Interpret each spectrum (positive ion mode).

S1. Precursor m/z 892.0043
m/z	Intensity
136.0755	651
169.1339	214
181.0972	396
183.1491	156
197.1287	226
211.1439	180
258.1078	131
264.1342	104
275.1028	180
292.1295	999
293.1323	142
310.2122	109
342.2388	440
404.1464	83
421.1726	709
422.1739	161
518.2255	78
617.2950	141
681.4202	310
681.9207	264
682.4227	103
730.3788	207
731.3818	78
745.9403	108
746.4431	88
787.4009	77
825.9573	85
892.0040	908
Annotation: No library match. No confident formula. By mass alone: 169.1339 C9H17N2O+, 136.0755 C8H10NO+. Possible markers: 136.0755 (tyrosine immonium). RT 4.3 min.

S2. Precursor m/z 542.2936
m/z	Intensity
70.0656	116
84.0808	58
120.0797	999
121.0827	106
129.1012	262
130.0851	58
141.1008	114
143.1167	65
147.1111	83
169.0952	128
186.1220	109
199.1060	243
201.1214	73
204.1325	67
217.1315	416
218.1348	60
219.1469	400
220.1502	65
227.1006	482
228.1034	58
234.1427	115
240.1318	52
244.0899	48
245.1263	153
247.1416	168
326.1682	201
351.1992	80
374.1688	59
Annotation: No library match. No confident formula. By mass alone: 84.0808 C5H10N+, 70.0656 C4H8N+. RT 3.7 min.

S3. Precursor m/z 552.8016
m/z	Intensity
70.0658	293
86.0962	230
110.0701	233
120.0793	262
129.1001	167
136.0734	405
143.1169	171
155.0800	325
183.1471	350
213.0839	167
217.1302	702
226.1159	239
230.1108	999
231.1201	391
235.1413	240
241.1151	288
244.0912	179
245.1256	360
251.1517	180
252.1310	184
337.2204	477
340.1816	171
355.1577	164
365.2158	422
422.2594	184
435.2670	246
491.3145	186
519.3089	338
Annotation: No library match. No confident formula. By mass alone: 86.0962 C5H12N+, 70.0658 C4H8N+. Possible markers: 86.0962 (leucine or isoleucine immonium), 70.0658 (proline immonium). RT 3.8 min.

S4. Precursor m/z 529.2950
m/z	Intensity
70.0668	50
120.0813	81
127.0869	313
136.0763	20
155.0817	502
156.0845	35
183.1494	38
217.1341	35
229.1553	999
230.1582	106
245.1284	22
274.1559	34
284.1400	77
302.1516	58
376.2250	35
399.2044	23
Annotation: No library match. Formula candidates: C26H45N2O7S+ (86% of fragment height). By mass alone: 127.0869 C6H11N2O+. RT 3.7 min.

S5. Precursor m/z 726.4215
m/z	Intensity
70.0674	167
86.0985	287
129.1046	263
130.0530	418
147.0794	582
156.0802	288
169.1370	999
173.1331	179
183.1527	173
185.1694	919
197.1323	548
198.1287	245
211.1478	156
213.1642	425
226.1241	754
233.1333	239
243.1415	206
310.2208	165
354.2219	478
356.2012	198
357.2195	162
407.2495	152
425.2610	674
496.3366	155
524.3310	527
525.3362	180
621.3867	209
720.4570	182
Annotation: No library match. No confident formula. By mass alone: 173.1331 C13H17+, 156.0802 C11H10N+. RT 3.4 min.

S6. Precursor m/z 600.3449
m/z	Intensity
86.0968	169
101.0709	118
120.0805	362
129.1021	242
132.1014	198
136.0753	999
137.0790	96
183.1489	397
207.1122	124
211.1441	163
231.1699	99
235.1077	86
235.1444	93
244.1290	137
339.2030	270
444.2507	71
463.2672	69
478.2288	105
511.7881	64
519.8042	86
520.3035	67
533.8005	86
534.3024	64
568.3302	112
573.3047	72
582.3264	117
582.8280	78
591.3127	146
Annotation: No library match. No confident formula. By mass alone: 101.0709 C4H9N2O+, 86.0968 C5H12N+. Possible markers: 86.0968 (leucine or isoleucine immonium). RT 4.1 min.

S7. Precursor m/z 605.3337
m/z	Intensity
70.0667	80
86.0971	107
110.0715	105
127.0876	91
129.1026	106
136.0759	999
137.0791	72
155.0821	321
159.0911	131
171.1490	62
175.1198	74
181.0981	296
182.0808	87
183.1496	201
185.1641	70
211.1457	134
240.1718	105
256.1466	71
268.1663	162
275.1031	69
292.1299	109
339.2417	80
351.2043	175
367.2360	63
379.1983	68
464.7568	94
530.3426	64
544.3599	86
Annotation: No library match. No confident formula. By mass alone: 171.1490 C9H19N2O+, 159.0911 C10H11N2+, 136.0759 C8H10NO+, 86.0971 C5H12N+. Possible markers: 136.0759 (tyrosine immonium). RT 3.7 min.

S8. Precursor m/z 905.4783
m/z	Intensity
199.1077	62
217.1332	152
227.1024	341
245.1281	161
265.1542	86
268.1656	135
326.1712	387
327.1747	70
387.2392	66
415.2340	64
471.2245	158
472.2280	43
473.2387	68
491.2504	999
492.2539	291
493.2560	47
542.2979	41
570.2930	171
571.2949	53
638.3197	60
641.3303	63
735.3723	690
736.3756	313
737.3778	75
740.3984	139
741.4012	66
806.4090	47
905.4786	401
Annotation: [M+H]+ of C46H64N8O11; probably CC(NC(=O)C(N)C(C)C)C(=O)N1CCCC1C(=O)NC(Cc1ccccc1)C(=O)N1CCCC1C(=O)NC(CCC(=O)O)C(=O)NC(C(=O)NC(Cc1ccccc1)C(=O)O)C(C)C or a near isomer. Class: Carboxylic acids and derivatives. Estimated probability 0.78. RT 4.1 min.
Annotated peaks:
- 199.1077 C9H15N2O3+
- 217.1332 C13H17N2O+
- 245.1281 C14H17N2O2+
- 265.1542 C14H21N2O3+
- 268.1656 C13H22N3O3+
- 806.4090 C41H56N7O10+ (loss of C5H9NO)
- 905.4786 precursor
Chance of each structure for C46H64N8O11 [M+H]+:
- CC(NC(=O)C(N)C(C)C)C(=O)N1CCCC1C(=O)NC(Cc1ccccc1)C(=O)N1CCCC1C(=O)NC(CCC(=O)O)C(=O)NC(C(=O)NC(Cc1ccccc1)C(=O)O)C(C)C, p=78%
- none of these, p=22%

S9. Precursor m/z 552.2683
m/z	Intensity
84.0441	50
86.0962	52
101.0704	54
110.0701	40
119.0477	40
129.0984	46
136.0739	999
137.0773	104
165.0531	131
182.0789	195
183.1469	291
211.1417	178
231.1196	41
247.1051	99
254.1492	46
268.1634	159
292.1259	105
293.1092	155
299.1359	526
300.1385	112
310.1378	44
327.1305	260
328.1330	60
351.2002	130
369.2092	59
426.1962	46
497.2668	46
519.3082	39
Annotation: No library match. No confident formula. By mass alone: 101.0704 C4H9N2O+, 86.0962 C5H12N+. RT 3.6 min.

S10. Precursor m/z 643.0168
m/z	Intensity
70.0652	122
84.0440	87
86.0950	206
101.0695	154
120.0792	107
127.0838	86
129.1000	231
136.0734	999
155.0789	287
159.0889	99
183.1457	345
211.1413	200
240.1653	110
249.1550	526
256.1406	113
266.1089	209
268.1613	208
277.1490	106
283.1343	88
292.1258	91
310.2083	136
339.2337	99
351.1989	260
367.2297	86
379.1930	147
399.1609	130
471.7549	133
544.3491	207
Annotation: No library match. No confident formula. By mass alone: 84.0440 C4H6NO+, 70.0652 C4H8N+. RT 3.8 min.

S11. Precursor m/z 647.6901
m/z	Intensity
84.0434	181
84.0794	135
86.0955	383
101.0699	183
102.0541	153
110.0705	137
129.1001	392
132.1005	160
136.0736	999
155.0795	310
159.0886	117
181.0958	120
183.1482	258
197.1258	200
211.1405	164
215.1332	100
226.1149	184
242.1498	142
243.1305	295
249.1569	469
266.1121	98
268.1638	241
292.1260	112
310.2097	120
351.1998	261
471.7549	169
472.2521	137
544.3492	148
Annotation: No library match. No confident formula. By mass alone: 110.0705 C5H8N3+, 102.0541 C4H8NO2+, 101.0699 C4H9N2O+, 86.0955 C5H12N+, 84.0434 C4H6NO+. Possible markers: 86.0955 (leucine or isoleucine immonium), 84.0434 (glutamate or glutamine fragment). RT 3.8 min.

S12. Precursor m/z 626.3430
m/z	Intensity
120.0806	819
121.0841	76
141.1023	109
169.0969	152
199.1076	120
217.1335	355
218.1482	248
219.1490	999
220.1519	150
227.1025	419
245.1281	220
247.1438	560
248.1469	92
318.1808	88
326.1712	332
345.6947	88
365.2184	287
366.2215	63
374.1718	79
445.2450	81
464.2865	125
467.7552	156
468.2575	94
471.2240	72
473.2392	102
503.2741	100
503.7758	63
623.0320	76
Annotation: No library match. No confident formula. Losses from the precursor: C6H10O5 to 464.2865. By mass alone: 141.1023 C7H13N2O+. RT 4.1 min.

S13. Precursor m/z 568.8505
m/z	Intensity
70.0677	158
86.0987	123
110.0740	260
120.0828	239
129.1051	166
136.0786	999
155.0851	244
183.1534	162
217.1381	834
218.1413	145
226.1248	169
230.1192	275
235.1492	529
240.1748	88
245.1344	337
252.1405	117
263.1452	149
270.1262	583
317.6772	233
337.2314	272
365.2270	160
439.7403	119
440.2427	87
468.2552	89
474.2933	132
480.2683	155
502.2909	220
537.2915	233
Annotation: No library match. No confident formula. By mass alone: 155.0851 C12H11+. RT 3.4 min.

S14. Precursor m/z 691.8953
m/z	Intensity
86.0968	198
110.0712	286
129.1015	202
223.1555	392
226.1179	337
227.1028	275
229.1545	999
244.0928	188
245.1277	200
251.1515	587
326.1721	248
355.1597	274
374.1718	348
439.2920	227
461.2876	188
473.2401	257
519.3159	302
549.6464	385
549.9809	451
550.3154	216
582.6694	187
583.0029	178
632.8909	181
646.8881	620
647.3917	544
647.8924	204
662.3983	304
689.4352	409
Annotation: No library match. No confident formula. By mass alone: 86.0968 C5H12N+. Possible markers: 86.0968 (leucine or isoleucine immonium). RT 3.7 min.

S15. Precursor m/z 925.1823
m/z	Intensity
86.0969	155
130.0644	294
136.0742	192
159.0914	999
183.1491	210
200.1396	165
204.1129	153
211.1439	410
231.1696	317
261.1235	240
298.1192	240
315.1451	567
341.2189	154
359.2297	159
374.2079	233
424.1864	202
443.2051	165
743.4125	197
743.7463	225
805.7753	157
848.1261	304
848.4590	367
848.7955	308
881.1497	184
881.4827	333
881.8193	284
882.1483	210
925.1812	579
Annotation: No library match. No confident formula. By mass alone: 159.0914 C10H11N2+, 130.0644 C9H8N+, 86.0969 C5H12N+. Possible markers: 159.0914 (tryptophan immonium), 130.0644 (indole methylene), 86.0969 (leucine or isoleucine immonium). RT 4.3 min.

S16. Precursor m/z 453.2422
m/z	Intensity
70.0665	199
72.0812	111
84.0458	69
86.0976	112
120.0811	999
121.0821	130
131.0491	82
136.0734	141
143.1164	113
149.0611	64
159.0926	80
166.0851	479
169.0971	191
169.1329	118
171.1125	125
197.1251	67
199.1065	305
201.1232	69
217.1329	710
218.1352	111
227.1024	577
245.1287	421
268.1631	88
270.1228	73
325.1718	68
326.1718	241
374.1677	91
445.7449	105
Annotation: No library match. No confident formula. By mass alone: 72.0812 C4H10N+. RT 4.2 min.

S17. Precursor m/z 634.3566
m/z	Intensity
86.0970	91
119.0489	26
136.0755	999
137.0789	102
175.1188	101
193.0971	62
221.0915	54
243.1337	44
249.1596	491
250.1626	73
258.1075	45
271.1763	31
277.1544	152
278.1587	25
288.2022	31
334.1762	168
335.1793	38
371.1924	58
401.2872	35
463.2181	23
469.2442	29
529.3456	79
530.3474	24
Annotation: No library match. No confident formula. By mass alone: 136.0755 C8H10NO+, 86.0970 C5H12N+. Possible markers: 136.0755 (tyrosine immonium). RT 4.2 min.

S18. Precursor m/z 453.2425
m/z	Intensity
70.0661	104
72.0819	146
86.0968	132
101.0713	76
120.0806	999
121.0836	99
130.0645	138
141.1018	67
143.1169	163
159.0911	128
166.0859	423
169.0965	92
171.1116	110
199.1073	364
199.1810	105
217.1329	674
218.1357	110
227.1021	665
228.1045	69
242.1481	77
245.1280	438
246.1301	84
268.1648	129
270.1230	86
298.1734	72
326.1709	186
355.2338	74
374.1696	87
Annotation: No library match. No confident formula. By mass alone: 159.0911 C10H11N2+, 130.0645 C9H8N+, 101.0713 C4H9N2O+, 86.0968 C5H12N+. RT 4.1 min.

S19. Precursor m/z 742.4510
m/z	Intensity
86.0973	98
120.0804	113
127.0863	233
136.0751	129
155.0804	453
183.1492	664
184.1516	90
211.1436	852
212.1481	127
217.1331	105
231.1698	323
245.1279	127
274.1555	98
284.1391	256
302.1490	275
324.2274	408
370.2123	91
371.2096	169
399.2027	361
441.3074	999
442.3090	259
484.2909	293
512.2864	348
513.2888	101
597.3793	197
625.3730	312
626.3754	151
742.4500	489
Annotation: [M+H]+ of C38H59N7O8; a weak lead is CCC(C)C(NC(=O)C(NC(=O)C1CCCN1C(=O)C(Cc1ccccc1)NC(=O)C1CCCN1C(=O)CN)C(C)CC)C(=O)NC(C(=O)O)C(C)C or something close to it. Estimated probability 0.52. RT 4.3 min.
Annotated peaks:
- 86.0973 C5H12N+
- 127.0863 C6H11N2O+
- 136.0751 C8H10NO+
- 155.0804 C7H11N2O2+
- 183.1492 C10H19N2O+
- 211.1436 C11H19N2O2+
- 217.1331 C13H17N2O+
- 231.1698 C11H23N2O3+
- 245.1279 C14H17N2O2+
- 274.1555 C15H20N3O2+
- 284.1391 C16H18N3O2+
- 302.1490 C16H20N3O3+
- 324.2274 C17H30N3O3+
- 370.2123 C21H28N3O3+
- 441.3074 C22H41N4O5+
- 512.2864 C27H38N5O5+
- 742.4500 precursor
Chance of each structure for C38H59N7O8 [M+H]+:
- CCC(C)C(NC(=O)C(NC(=O)C1CCCN1C(=O)C(Cc1ccccc1)NC(=O)C1CCCN1C(=O)CN)C(C)CC)C(=O)NC(C(=O)O)C(C)C, p=42%
- CCC(C)C(NC(=O)C1CCCN1C(=O)C(Cc1ccccc1)NC(=O)C1CCCN1C(=O)CN)C(=O)NC(CC(C)C)C(=O)NC(C(=O)O)C(C)C, p=12%
- none of these, p=46%

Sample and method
Species: Mus musculus
Acquired on: impact
Preparation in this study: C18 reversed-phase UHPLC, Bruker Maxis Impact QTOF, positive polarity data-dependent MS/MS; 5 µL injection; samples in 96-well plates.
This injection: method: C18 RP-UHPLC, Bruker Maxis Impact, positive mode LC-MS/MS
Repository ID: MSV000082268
